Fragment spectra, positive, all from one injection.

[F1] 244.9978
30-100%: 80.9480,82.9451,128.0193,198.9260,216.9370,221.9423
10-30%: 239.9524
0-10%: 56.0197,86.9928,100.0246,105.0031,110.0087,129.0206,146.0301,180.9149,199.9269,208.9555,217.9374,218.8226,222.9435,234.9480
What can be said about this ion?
Reads as inorganic or metal-containing ion. Confidence 0.80. Observed at 0.3 min.

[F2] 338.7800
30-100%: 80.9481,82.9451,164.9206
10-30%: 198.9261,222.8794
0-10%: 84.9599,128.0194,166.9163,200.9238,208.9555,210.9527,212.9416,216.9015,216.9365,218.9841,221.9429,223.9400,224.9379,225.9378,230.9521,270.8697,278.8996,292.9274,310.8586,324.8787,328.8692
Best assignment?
Reads as inorganic or metal-containing ion. Confidence 0.80. Observed at 0.3 min.

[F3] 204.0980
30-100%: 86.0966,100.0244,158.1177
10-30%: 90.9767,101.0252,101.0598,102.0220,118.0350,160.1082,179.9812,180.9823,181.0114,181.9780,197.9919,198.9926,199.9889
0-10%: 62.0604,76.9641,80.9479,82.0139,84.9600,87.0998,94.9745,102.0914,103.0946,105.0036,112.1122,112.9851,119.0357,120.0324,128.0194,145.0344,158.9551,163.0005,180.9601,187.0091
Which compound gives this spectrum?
Tentative composition C7H14N3O4+. May be an in-source fragment. Much of the strong signal is not assigned to this ion. Observed at 0.4 min.

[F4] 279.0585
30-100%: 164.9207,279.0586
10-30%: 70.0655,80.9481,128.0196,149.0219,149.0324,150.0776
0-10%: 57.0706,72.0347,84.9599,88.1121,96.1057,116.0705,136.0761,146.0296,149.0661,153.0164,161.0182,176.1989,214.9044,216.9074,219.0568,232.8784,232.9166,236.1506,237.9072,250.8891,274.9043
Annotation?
Small ions: 70.0655 C4H8N+. Commonly read as 70.0655 (proline immonium), though other structures fit. Observed at 0.5 min.

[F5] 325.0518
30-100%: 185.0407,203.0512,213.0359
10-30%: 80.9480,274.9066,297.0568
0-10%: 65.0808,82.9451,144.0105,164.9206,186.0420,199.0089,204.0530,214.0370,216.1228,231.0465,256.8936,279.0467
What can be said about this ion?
Composition C10H17N2O6S2+; not identified further. A better scan would help confirm this. Observed at 0.6 min.

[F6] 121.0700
30-100%: 79.0214 [C2H7OS+]
10-30%: 50.9905 [H3OS+],84.9598,97.0076,105.0699,121.0683 [C5H13OS+ precursor]
0-10%: 56.9652,57.0703,61.0111 [C2H5S+],65.0060 [CH5OS+],79.0546,80.0247,91.0543,93.0699,102.9703,104.0707,109.0412,116.9660,118.0463
Identity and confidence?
Ion C5H13OS+, likely [M+H]+ of C5H12OS; structure open. Confidence 0.86. Observed at 0.9 min.

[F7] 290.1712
30-100%: 244.1656 [C11H22N3O3+],290.1707 [C12H24N3O5+ precursor]
10-30%: 72.0811 [C4H10N+],80.9481,101.0599 [C5H9O2+],160.1084 [C6H14N3O2+],184.1334 [C10H18NO2+],185.1179 [C10H17O3+],212.1393 [C10H18N3O2+]
0-10%: 60.0561,69.0338,70.0655 [C4H8N+],82.9444,84.0445,84.9599,86.0965 [C5H12N+],97.0650 [C6H9O+],111.0550,116.0704 [C5H10NO2+],118.0863 [C5H12NO2+],128.0822 [C5H10N3O+],144.0658 [C6H10NO3+],231.1225 [C11H19O5+],245.1682
Annotation?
Tentative composition C12H24N3O5+. Confidence 0.61. Observed at 1.5 min.
Possible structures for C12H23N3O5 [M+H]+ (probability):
Thr-Ala-Val, CC(NC(=O)C(N)C(C)O)C(=O)NC(C(=O)O)C(C)C: 0.13
other: 0.87

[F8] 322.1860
30-100%: 55.0548 [C4H7+],57.0340 [C3H5O+],69.0340 [C4H5O+],71.0494 [C4H7O+],85.0648 [C5H9O+],95.0854 [C7H11+],97.0646 [C6H9O+],99.0440 [C5H7O2+],111.0805 [C7H11O+],113.0599 [C6H9O2+],300.1478,318.1585
10-30%: 59.0496 [C3H7O+],67.0546 [C5H7+],73.0651 [C4H9O+],75.0441 [C3H7O2+],80.9481,83.0491 [C5H7O+],93.0698 [C7H9+],107.0855 [C8H11+],282.1382
0-10%: 69.0704 [C5H9+],79.0545 [C6H7+],81.0704 [C6H9+],83.0856 [C6H11+],95.0490 [C6H7O+],106.0274,123.0799 [C8H11O+],131.8578,181.0862,193.0985,272.7455,298.7969
Identity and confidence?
Ion C14H28NO7+, likely [M+NH4]+ of C14H24O7; structure open. Confidence 0.93. Observed at 3.0 min.

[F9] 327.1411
30-100%: 121.0625 [C6H10NaO+],123.0415 [C5H8NaO2+],137.0574 [C6H10NaO2+],197.0783 [C8H14NaO4+]
10-30%: 116.0704,122.0600,156.0769,164.0809,172.0222,300.1477,327.1409 [C14H24NaO7+ precursor]
0-10%: 59.0496 [C3H7O+],74.0966,83.0108 [C2H4NaO2+],89.0598 [C4H9O2+],95.0851 [C7H11+],99.0801 [C6H11O+],106.0654,107.0859 [C8H11+],109.0650 [C7H9O+],109.1007 [C8H13+],123.0637,123.0798 [C8H11O+],127.0753 [C7H11O2+],133.0858 [C6H13O3+],137.0964 [C9H13O+],139.0753 [C8H11O2+],155.1071 [C9H15O2+],170.0272,171.0307,176.8785,181.1227 [C11H17O2+],201.1714,289.1603,291.1949,308.2262
Identity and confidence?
Ion C14H24NaO7+, likely [M+Na]+ of C14H24O7; structure open. A better scan would help confirm this. Confidence 0.87. Observed at 3.0 min.
Possible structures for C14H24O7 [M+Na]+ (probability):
CCOC(=O)CC(C)OC(=O)CC(C)OC(=O)CC(C)O: 0.19
6-[4-(4-hydroxybutanoyloxy)butanoyloxy]hexanoic acid, O=C(O)CCCCCOC(=O)CCCOC(=O)CCCO: 0.03
other: 0.78

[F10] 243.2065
30-100%: 58.0656 [C3H8N+],69.0703 [C5H9+],81.0700 [C6H9+],95.0856 [C7H11+],102.0914 [C5H12NO+],109.1013 [C8H13+],123.1172 [C9H15+],180.1748 [C12H22N+],203.1471
10-30%: 57.0705 [C4H9+],79.0545 [C6H7+],85.0654 [C5H9O+],93.0700 [C7H9+],105.0703 [C8H9+],107.0854 [C8H11+],121.1012 [C9H13+],124.1121 [C8H14N+],133.1017 [C10H13+],135.1170 [C10H15+],137.0953,141.0920 [C8H13O2+],147.1167 [C11H15+],149.1324 [C11H17+],175.0160,189.1640,197.0121,208.1701 [C13H22NO+],215.0227
Which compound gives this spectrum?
Ion C13H27N2O2+, likely [M+H]+ of C13H26N2O2; structure open. Likely class: Fatty Acyls. A better scan would help confirm this. Confidence 0.81. Observed at 3.2 min.
Possible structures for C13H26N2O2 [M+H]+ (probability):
tridecanediamide, NC(=O)CCCCCCCCCCCC(N)=O: 0.35
other: 0.65

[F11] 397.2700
30-100%: 70.0654 [C4H8N+],116.0705 [C5H10NO2+],306.2060 [C18H28NO3+],352.2120 [C19H30NO5+]
10-30%: 195.1381 [C12H19O2+],334.2009 [C19H28NO4+]
0-10%: 80.9477,149.1311,306.2376,307.2081,353.2174
What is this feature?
Tentative composition C21H37N2O5+. This ion alone may not settle the call. Confidence 0.60. Observed at 3.2 min.

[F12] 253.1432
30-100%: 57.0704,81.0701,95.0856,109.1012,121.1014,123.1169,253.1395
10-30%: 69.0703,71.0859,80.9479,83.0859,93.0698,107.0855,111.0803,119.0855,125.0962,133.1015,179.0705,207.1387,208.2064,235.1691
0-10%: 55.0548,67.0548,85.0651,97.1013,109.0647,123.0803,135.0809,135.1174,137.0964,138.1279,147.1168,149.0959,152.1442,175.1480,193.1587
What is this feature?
Precursor loses CH2O2 to 207.1387, C5H8O4 to 121.1014, C6H10O4 to 107.0855. Small ions: 147.1168 C11H15+, 137.0964 C9H13O+, 135.1174 C10H15+, 135.0809 C9H11O+, 133.1015 C10H13+, 123.1169 C9H15+, 121.1014 C9H13+, 119.0855 C9H11+, 109.1012 C8H13+, 107.0855 C8H11+, 97.1013 C7H13+, 95.0856 C7H11+, 93.0698 C7H9+, 85.0651 C5H9O+, 83.0859 C6H11+, 81.0701 C6H9+, 71.0859 C5H11+, 69.0703 C5H9+, 67.0548 C5H7+, 57.0704 C4H9+, 55.0548 C4H7+. Observed at 3.5 min.

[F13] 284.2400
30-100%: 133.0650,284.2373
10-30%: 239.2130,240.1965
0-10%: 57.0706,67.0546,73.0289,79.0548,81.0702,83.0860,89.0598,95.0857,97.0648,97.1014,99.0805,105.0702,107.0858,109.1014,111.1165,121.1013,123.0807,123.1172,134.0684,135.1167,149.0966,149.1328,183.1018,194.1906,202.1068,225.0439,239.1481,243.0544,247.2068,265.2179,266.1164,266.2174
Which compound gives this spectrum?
Small ions: 123.1172 C9H15+, 111.1165 C8H15+, 109.1014 C8H13+, 95.0857 C7H11+, 83.0860 C6H11+, 81.0702 C6H9+, 79.0548 C6H7+, 73.0289 C3H5O2+, 67.0546 C5H7+, 57.0706 C4H9+. Observed at 3.5 min.

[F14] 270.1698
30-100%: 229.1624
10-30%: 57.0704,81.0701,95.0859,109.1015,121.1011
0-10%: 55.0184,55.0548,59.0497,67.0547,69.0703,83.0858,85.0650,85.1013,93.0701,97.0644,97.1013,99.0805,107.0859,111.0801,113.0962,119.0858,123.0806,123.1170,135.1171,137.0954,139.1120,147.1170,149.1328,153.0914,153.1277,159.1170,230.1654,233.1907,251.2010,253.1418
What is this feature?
Tentative composition C14H24NO4+. Observed at 3.6 min.

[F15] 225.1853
30-100%: 109.1013 [C8H13+],149.1327 [C11H17+]
10-30%: 57.0704 [C4H9+],69.0703 [C5H9+],81.0701 [C6H9+],83.0857 [C6H11+],85.0649 [C5H9O+],95.0857 [C7H11+],107.0856 [C8H11+],119.0857 [C9H11+],121.1013 [C9H13+],123.1171 [C9H15+],125.0714,133.1012,162.0078,167.1432 [C11H19O+],169.0863,184.0248,189.1640 [C14H21+]
0-10%: 55.0548 [C4H7+],67.0546 [C5H7+],71.0494 [C4H7O+],84.9600,93.0701 [C7H9+],117.9798,123.0805 [C8H11O+],124.0869,125.0963 [C8H13O+],137.1335,142.9989,143.9970,147.1165 [C11H15+],150.1362,161.9698,179.1430 [C12H19O+],207.1742 [C14H23O+]
Annotation?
Ion C14H25O2+, likely [M+H]+ of C14H24O2; structure open. Confidence 0.86. Observed at 3.8 min.

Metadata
Source given for the study: environmental samples
MS platform: Q Exactive
Preparation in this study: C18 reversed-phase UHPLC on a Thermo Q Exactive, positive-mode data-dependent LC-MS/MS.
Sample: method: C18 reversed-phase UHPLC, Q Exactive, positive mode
Dataset: EMP 500 Metabolomics
Keywords: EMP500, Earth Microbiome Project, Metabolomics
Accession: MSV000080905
